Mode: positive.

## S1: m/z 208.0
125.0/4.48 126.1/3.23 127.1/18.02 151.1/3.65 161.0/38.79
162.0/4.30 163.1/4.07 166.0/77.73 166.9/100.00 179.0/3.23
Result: Reads as inorganic or metal-containing ion. This scan alone may not settle the call. Eluted at 960 s.

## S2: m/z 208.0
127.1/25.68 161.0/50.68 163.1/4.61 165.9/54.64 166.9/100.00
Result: Reads as inorganic or metal-containing ion. This scan alone may not settle the call. Eluted at 964 s.

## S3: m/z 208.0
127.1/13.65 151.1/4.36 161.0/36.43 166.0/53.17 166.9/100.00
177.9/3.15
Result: Reads as inorganic or metal-containing ion. This scan alone may not settle the call. Eluted at 954 s.

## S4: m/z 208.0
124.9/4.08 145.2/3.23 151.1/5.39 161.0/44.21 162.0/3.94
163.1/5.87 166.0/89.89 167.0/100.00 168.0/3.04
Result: Reads as inorganic or metal-containing ion. This scan alone may not settle the call. Eluted at 965 s.

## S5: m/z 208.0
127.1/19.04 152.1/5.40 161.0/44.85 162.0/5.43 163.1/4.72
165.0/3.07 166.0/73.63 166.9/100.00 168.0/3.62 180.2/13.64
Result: Reads as inorganic or metal-containing ion. This scan alone may not settle the call. Eluted at 970 s.

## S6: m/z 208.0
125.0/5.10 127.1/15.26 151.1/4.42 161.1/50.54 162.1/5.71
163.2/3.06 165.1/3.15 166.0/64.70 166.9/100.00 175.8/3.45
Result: Reads as inorganic or metal-containing ion. This scan alone may not settle the call. Eluted at 959 s.

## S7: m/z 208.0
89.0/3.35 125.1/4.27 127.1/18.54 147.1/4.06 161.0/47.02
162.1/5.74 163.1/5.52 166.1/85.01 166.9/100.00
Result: Reads as inorganic or metal-containing ion. This scan alone may not settle the call. Eluted at 956 s.

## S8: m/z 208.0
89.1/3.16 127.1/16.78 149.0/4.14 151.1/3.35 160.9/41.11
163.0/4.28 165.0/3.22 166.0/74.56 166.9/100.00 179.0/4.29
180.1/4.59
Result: Reads as inorganic or metal-containing ion. This scan alone may not settle the call. Eluted at 967 s.

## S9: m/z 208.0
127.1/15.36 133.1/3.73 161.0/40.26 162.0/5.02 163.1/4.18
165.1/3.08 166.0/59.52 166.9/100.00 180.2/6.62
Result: Reads as inorganic or metal-containing ion. This scan alone may not settle the call. Eluted at 968 s.

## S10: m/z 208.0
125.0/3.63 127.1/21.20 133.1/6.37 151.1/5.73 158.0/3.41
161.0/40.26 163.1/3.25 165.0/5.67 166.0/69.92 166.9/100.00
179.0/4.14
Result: Reads as inorganic or metal-containing ion. This scan alone may not settle the call. Eluted at 957 s.

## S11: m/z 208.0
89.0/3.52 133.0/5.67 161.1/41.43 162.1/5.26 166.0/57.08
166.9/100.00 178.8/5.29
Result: Reads as inorganic or metal-containing ion. This scan alone may not settle the call. Eluted at 954 s.

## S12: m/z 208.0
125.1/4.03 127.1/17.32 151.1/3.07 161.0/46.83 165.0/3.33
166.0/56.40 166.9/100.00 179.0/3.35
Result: Reads as inorganic or metal-containing ion. This scan alone may not settle the call. Eluted at 963 s.

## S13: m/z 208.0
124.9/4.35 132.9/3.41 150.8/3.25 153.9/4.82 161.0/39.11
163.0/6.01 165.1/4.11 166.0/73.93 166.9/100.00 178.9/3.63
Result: Reads as inorganic or metal-containing ion. This scan alone may not settle the call. Eluted at 961 s.

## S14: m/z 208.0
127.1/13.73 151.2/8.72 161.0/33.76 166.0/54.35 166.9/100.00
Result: Reads as inorganic or metal-containing ion. This scan alone may not settle the call. Eluted at 958 s.

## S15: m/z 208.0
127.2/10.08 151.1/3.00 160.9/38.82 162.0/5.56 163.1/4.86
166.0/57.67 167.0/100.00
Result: Reads as inorganic or metal-containing ion. Eluted at 966 s.

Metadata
Organism: Thalassiosira pseudonana
Instrument: Thermo Scientific LTQ FT Ultra
Method: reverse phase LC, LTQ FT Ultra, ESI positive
Extract: 90:10 water:acetonitrile
Title: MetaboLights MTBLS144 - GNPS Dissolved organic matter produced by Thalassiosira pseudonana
Tags: Thalassiosira pseudonana
